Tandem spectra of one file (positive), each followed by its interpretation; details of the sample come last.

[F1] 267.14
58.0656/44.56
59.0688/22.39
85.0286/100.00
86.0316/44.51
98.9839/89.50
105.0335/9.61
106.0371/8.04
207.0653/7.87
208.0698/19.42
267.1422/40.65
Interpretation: Small ions: 85.0286 C4H5O2+, 58.0656 C3H8N+. No confident formula. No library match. RT 447 s.

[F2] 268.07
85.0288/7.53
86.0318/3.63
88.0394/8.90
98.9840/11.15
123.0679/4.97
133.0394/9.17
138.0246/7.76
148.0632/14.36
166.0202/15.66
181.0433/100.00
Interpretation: Small ions: 88.0394 C3H6NO2+, 85.0288 C4H5O2+. No confident formula. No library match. RT 447 s.

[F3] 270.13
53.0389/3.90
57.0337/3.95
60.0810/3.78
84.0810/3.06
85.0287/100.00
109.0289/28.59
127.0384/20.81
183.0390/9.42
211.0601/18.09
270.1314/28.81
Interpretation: Small ions: 85.0287 C4H5O2+. No confident formula. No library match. RT 448 s.

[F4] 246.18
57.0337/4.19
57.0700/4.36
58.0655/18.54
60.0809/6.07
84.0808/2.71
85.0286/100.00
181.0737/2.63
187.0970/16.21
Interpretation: Small ions: 85.0286 C4H5O2+, 60.0809 C3H10N+, 58.0655 C3H8N+. No confident formula. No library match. RT 450 s.

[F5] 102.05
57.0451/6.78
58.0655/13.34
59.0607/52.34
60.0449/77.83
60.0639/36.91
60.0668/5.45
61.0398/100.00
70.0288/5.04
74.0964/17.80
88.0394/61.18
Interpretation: No confident formula. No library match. RT 450 s.

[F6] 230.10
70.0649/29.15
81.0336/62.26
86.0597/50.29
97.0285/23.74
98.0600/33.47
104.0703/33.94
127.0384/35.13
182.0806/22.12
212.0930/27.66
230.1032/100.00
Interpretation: Small ions: 104.0703 C4H10NO2+, 86.0597 C4H8NO+, 70.0649 C4H8N+. No confident formula. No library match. RT 452 s.

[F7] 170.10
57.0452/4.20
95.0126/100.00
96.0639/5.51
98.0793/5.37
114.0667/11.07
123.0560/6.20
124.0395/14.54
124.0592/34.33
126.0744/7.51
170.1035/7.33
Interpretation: No confident formula. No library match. RT 454 s.

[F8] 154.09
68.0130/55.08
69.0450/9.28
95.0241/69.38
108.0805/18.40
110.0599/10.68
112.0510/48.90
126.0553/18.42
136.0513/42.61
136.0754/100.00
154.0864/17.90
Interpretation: No confident formula. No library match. RT 455 s.

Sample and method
Sample origin: Homo sapiens
Acquired on: Q Exactive
Preparation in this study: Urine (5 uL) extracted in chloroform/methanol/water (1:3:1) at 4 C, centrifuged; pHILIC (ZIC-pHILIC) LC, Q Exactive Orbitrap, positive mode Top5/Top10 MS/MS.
Method: pHILIC, Q Exactive, positive mode MS/MS
Clinical group: resistant hypertension patients
Extract: chloroform/methanol/water (1:3:1)
Material: urine
Smoking: ExSmoker
Study: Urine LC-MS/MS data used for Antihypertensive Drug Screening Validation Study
